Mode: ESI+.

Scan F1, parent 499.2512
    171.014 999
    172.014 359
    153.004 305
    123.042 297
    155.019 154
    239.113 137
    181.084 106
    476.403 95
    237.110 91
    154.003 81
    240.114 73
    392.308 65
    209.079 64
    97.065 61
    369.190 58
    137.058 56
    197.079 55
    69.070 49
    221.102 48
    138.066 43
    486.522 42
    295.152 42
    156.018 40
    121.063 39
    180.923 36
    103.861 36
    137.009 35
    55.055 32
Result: Fragments with one fitting formula: 97.065 C6H9O+. Tentative formulas, best first: C23H40NaO10+ (score 0.30, explains 92%). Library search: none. Eluted at 8.6 min.

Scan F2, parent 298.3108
    298.311 999 precursor
    60.045 175 C2H6NO+
    74.061 94 C3H8NO+
    57.071 28 C4H9+
    256.300 19
    71.086 17 C5H11+
    91.890 17
    91.917 17
    105.926 14
    173.176 13
    124.046 12
Result: Tentatively N-heptadecylacetamide, CCCCCCCCCCCCCCCCCNC(C)=O or a related isomer (C19H39NO, [M+H]+). Class: Carboxylic acids and derivatives. Eluted at 8.6 min.
Ranked candidates for C19H39NO [M+H]+: N-heptadecylacetamide, CCCCCCCCCCCCCCCCCNC(C)=O, p=0.23; something else, p=0.77

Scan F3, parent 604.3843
    177.128 999 C12H17O+
    207.102 599 C12H15O3+
    263.164 534 C16H23O3+
    87.045 365 C4H7O2+
    121.065 188 C8H9O+
    163.076 100 C10H11O2+
    219.139 95 C14H19O2+
    97.066 58 C6H9O+
    91.888 54
    591.966 52
    274.851 41
    462.210 40
    296.998 37
    225.851 35
    123.081 35
    230.069 34
    320.378 34
    87.867 32
    69.071 30
Result: [M+NH4]+ of C34H50O8, probably Cc1cc(CCC(=O)OCCOCCOCCOC(=O)CCc2cc(C)c(O)c(C(C)(C)C)c2)cc(C(C)(C)C)c1O. Eluted at 8.6 min.
Ranked candidates for C34H50O8 [M+NH4]+: Cc1cc(CCC(=O)OCCOCCOCCOC(=O)CCc2cc(C)c(O)c(C(C)(C)C)c2)cc(C(C)(C)C)c1O, p=0.83; something else, p=0.17

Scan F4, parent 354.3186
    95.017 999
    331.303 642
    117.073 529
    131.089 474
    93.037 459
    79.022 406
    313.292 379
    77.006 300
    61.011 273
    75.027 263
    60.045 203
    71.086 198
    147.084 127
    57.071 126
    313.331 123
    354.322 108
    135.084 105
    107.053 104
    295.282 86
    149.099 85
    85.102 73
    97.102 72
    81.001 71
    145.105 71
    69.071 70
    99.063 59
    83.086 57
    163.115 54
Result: Fragments with one fitting formula: 97.102 C7H13+, 85.102 C6H13+, 83.086 C6H11+, 71.086 C5H11+, 69.071 C5H9+, 60.045 C2H6NO+, 57.071 C4H9+. No formula scored well. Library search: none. Eluted at 8.9 min.

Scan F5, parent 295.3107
    295.311 999 precursor
    57.071 200 C4H9+
    71.086 126 C5H11+
    85.102 82 C6H13+
    71.061 48 C3H7N2+
    207.099 22
    149.133 19 C11H17+
    83.087 18 C6H11+
    107.086 14 C8H11+
    109.102 13 C8H13+
    277.288 12
    53.978 9
Result: C19H39N2+; most likely C19H38N2 as [M+H]+. No structure assigned. Eluted at 8.9 min.
Ranked candidates for C19H38N2 [M+H]+: 3-(hexadecylamino)propanenitrile, CCCCCCCCCCCCCCCCNCCC#N, p=0.13; octadecylcyanamide, CCCCCCCCCCCCCCCCCCNC#N, p=0.04; something else, p=0.83

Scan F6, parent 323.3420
    323.342 999 precursor
    57.071 232 C4H9+
    71.086 164 C5H11+
    85.102 101 C6H13+
    71.061 81 C3H7N2+
    113.958 37
    71.041 32
Result: C21H43N2+; most likely C21H42N2 as [M+H]+. No structure assigned. Eluted at 9.5 min.
Ranked candidates for C21H42N2 [M+H]+: 3-(octadecylamino)propanenitrile, CCCCCCCCCCCCCCCCCCNCCC#N, p=0.25; something else, p=0.75

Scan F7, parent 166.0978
    124.087 999 C6H10N3+ (C2H2O lost)
    115.964 525
    166.098 363 precursor
    116.972 124
    125.071 96 C6H9N2O+ (C2H3N lost)
    125.082 94
    133.975 59
    98.962 33
    102.957 25
    84.947 21
    142.967 20
    149.071 18
    84.045 15
    108.064 15
    149.082 15
    102.022 14
    107.061 12
    121.076 11
    57.936 11
    83.061 11
    97.954 10
Result: C8H12N3O+; most likely C8H11N3O as [M+H]+. No structure assigned. This scan alone may not settle the call. Eluted at 11.8 min.

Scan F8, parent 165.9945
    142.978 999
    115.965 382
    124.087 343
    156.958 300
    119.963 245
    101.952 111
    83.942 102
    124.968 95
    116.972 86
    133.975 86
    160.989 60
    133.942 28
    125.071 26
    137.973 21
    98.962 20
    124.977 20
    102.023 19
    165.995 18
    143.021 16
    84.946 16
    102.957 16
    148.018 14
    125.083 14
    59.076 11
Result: Reads as inorganic or metal-containing ion. Eluted at 12.1 min.

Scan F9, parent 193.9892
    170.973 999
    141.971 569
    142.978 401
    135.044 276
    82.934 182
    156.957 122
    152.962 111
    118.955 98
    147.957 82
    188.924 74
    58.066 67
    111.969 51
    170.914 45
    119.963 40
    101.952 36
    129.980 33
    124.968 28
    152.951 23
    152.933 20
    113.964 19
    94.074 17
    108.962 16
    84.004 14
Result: Reads as inorganic or metal-containing ion. Eluted at 12.1 min.

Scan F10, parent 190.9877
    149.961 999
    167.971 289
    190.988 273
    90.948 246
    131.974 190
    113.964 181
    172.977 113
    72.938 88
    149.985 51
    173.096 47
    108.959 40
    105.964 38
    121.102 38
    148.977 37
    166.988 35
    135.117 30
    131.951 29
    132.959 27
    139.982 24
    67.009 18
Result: Reads as inorganic or metal-containing ion. Eluted at 12.4 min.

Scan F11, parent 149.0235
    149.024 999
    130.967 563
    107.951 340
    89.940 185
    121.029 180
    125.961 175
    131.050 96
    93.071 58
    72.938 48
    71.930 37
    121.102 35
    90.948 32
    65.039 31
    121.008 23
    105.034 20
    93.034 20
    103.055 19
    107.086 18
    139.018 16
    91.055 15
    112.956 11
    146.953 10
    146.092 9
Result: Reads as inorganic or metal-containing ion. Eluted at 12.4 min.

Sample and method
Study organism: Homo sapiens
Instrument: Q Exactive
Preparation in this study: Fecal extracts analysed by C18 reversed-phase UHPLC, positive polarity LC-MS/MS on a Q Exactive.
Sample: method: C18 RP-UHPLC, positive LC-MS/MS, Q Exactive
Title: SEED - Hyperbaric Follow-Up Nov 2020
